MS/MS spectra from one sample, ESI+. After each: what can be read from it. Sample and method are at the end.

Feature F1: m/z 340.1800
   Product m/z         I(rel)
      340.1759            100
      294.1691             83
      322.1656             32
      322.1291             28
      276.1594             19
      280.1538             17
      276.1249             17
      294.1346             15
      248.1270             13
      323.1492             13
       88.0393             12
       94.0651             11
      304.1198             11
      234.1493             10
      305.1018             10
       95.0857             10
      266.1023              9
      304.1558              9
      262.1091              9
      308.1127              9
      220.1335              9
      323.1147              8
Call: Likely calcium adduct ion: CaC16H30NO4+. Observed at 4.3 min.

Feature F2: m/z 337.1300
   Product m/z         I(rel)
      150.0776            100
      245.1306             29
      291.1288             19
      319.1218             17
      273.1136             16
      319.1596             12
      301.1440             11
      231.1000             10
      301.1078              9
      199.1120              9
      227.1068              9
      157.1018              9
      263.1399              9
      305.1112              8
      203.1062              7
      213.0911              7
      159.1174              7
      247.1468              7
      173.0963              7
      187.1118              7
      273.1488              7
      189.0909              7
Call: Likely calcium adduct ion: CaC14H26O5Na+. Observed at 4.3 min.

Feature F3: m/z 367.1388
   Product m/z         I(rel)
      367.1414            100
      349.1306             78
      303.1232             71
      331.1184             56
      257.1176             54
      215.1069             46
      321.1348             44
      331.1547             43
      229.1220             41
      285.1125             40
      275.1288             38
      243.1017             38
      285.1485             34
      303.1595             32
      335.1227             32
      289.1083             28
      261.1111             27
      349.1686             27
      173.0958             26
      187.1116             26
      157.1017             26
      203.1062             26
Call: Neutral losses: 2 H2O to 331.1184, CH2O2 to 321.1348, CH2O2 + H2O to 303.1232. Low-mass fragments fit 157.1017 C12H13+. No formula scored well. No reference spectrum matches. Observed at 4.4 min.

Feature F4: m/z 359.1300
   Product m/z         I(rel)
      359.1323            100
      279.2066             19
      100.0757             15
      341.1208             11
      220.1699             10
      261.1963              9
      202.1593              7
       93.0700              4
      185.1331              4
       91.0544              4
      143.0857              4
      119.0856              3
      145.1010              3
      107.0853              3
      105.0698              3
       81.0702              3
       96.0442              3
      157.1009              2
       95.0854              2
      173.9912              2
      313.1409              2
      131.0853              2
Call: Neutral losses: H2O to 341.1208. Low-mass fragments fit 157.1009 C12H13+, 143.0857 C11H11+, 131.0853 C10H11+, 119.0856 C9H11+, 107.0853 C8H11+, 105.0698 C8H9+, 100.0757 C5H10NO+, 96.0442 C5H6NO+, 95.0854 C7H11+, 93.0700 C7H9+, 91.0544 C7H7+, 81.0702 C6H9+. Commonly read as 91.0544 (benzyl or tropylium), though other structures fit. No formula scored well. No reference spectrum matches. Observed at 4.4 min.

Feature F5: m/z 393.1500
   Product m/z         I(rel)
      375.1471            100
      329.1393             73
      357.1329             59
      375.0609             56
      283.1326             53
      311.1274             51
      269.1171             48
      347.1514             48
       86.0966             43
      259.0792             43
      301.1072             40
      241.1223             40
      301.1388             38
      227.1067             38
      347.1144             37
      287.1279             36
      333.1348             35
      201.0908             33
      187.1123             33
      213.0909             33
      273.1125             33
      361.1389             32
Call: Low-mass fragments fit 86.0966 C5H12N+. Commonly read as 86.0966 (leucine or isoleucine immonium), though other structures fit. No formula scored well. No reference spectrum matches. Observed at 4.3 min.

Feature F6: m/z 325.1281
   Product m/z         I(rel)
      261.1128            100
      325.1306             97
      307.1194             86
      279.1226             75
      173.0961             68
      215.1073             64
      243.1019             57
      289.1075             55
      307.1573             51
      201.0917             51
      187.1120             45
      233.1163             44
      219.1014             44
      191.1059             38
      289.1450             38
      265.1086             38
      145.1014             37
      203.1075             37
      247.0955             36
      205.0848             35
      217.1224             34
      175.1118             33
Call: Likely formula C16H20O7 ([M+H]+, ion C16H21O7+). Observed at 4.3 min.
Fragment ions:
  325.1306: C16H21O7+ precursor
  289.1075: C16H17O5+ (loss of 2 H2O)
  279.1226: C15H19O5+ (loss of CH2O2)
  261.1128: C15H17O4+ (loss of CH2O2 + H2O)
  243.1019: C15H15O3+ (loss of CH6O4)
  219.1014: C13H15O3+ (loss of C3H6O4)
  217.1224: C14H17O2+ (loss of C2H4O5)
  215.1073: C14H15O2+ (loss of C2H6O5)
  203.1075: C13H15O2+ (loss of C3H6O5)
  201.0917: C13H13O2+ (loss of C3H8O5)
  191.1059: C12H15O2+ (loss of C4H6O5)
  187.1120: C13H15O+ (loss of C3H6O6)
  175.1118: C12H15O+ (loss of C4H6O6)
  173.0961: C12H13O+ (loss of C4H8O6)

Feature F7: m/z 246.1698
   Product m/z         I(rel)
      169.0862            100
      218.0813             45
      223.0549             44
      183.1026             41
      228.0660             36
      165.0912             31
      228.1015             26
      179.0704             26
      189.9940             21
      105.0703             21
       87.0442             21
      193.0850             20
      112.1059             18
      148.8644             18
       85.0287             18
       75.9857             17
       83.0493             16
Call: Ion formula probably C12H24NO4+. Observed at 4.3 min.

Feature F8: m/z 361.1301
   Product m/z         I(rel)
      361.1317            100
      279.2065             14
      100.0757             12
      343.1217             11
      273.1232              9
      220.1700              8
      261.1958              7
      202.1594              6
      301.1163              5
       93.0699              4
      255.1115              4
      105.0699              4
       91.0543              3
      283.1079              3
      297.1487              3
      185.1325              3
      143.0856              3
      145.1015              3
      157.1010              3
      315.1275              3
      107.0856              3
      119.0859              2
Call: Low-mass fragments fit 157.1010 C12H13+, 143.0856 C11H11+, 119.0859 C9H11+, 107.0856 C8H11+, 105.0699 C8H9+, 100.0757 C5H10NO+, 93.0699 C7H9+, 91.0543 C7H7+. Commonly read as 91.0543 (benzyl or tropylium), though other structures fit. No formula scored well. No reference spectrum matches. Observed at 4.4 min.

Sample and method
Source given for the study: environmental samples
Mass spectrometer: Q Exactive
Preparation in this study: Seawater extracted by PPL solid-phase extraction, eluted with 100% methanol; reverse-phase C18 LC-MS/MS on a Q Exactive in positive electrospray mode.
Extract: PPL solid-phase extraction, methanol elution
Material: seawater dissolved organic matter
Method: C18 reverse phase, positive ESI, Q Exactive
Latitude and longitude as deposited: 34.85 N, 121.56 W
Project: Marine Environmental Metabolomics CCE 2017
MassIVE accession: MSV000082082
